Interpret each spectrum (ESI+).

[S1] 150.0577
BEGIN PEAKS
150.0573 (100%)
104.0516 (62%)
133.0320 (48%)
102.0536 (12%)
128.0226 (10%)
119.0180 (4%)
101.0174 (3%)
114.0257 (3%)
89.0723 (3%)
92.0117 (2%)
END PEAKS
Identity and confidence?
[M+H]+ of C5H11NO2S, probably Methionine, CSCCC(N)C(=O)O. Class: Carboxylic acids and derivatives. (p = 0.89). Retention 0.4 min.
Peak assignments: 150.0573 = C5H12NO2S+ precursor; 133.0320 = C5H9O2S+; 104.0516 = C4H10NS+; 102.0536 = C4H8NO2+
Candidates for C5H11NO2S [M+H]+, with the chance of each: Methionine, CSCCC(N)C(=O)O (89%); something else (11%)

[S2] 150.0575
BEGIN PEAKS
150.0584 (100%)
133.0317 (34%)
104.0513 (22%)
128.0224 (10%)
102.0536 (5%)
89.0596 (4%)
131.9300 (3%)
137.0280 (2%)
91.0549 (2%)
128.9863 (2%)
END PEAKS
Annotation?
[M+H]+ of C5H11NO2S, probably Methionine, CSCCC(N)C(=O)O. Class: Carboxylic acids and derivatives. A better scan would help confirm this. (p = 0.79). Retention 0.4 min.
Peak assignments: 150.0584 = C5H12NO2S+ precursor; 133.0317 = C5H9O2S+; 104.0513 = C4H10NS+; 102.0536 = C4H8NO2+; 89.0596 = C4H9O2+
Candidates for C5H11NO2S [M+H]+, with the chance of each: Methionine, CSCCC(N)C(=O)O (79%); something else (21%)

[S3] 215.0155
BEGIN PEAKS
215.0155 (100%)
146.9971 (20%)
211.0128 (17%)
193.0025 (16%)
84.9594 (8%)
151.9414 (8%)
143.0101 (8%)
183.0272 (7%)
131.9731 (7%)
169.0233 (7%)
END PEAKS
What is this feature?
No formula scored well. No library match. Retention 0.4 min.

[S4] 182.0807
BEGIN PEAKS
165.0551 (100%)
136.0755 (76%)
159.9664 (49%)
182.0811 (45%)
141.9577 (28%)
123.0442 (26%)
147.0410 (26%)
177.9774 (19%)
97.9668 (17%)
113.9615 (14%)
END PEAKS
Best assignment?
[M+H]+ of C9H11NO3, probably Tyrosine, NC(Cc1ccc(O)cc1)C(=O)O. Class: Carboxylic acids and derivatives. A better scan would help confirm this. (p = 0.87). Retention 0.4 min.
Peak assignments: 182.0811 = C9H12NO3+ precursor; 165.0551 = C9H9O3+; 136.0755 = C8H10NO+ tyrosine immonium; 123.0442 = C7H7O2+
Candidates for C9H11NO3 [M+H]+, with the chance of each: Tyrosine, NC(Cc1ccc(O)cc1)C(=O)O (87%); something else (13%)

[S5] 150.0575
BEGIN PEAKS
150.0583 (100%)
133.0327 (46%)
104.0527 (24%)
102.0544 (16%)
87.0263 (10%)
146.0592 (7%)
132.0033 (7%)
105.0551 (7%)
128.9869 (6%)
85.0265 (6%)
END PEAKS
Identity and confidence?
Composition C5H12NO2S+; not identified further. A better scan would help confirm this. Retention 0.4 min.

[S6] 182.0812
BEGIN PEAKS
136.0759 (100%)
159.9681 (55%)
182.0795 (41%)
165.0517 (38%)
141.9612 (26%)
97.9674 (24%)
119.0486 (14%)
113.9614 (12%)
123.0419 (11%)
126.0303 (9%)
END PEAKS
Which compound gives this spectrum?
Best structure, with high confidence: Tyrosine, NC(Cc1ccc(O)cc1)C(=O)O (C9H11NO3, [M+H]+). Retention 0.4 min.

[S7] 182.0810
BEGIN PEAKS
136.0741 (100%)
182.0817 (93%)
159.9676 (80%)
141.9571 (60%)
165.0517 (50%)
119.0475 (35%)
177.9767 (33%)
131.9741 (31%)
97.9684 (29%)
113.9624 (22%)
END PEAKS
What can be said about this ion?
Best structure, with high confidence: Tyrosine, NC(Cc1ccc(O)cc1)C(=O)O (C9H11NO3, [M+H]+). Retention 0.4 min.

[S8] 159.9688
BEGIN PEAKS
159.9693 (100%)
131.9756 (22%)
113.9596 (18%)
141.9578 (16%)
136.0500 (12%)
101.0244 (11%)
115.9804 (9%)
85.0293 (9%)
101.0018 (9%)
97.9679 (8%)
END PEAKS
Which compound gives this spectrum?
Best ion formula, uncertain: C4H2NO4S+. A better scan would help confirm this. Retention 0.4 min.

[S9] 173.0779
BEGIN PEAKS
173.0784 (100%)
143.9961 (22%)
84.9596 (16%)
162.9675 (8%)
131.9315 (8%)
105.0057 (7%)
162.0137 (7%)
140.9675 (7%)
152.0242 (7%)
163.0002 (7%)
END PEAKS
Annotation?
Reads as inorganic or metal-containing ion. A better scan would help confirm this. (p = 0.62). Retention 0.5 min.

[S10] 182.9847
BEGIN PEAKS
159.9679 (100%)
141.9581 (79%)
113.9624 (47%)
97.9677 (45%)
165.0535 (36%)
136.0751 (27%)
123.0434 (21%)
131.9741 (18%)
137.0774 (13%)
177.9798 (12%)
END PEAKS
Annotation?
Reads as inorganic or metal-containing ion. (p = 0.80). Retention 0.5 min.

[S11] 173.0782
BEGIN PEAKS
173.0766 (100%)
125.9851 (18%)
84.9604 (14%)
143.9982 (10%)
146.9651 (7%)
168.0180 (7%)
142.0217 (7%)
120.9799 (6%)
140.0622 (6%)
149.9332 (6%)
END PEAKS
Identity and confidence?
Reads as inorganic or metal-containing ion. A better scan would help confirm this. (p = 0.67). Retention 0.5 min.

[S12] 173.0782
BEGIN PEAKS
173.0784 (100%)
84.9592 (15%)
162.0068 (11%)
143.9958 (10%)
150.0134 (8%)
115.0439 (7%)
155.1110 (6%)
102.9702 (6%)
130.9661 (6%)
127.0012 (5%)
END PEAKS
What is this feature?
Reads as inorganic or metal-containing ion. A better scan would help confirm this. (p = 0.65). Retention 0.5 min.

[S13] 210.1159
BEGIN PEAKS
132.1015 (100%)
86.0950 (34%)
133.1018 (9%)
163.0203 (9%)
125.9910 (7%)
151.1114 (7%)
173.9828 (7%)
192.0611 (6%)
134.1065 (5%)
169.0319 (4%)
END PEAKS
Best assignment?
Tentative formulas, best first: C8H20NO3S+, score 0.29. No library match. Retention 0.5 min.

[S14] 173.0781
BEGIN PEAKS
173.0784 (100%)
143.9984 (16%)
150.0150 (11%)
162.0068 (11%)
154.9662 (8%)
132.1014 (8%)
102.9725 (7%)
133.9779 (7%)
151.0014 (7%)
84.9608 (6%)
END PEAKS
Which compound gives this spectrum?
Reads as inorganic or metal-containing ion. A better scan would help confirm this. (p = 0.73). Retention 0.6 min.

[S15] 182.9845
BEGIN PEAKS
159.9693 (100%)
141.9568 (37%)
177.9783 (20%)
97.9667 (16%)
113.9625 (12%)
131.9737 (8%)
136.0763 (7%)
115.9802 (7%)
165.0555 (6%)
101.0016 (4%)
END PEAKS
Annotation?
Reads as inorganic or metal-containing ion. (p = 0.80). Retention 0.7 min.

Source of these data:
Instrument: maXis
Run type: pooled QC
Project: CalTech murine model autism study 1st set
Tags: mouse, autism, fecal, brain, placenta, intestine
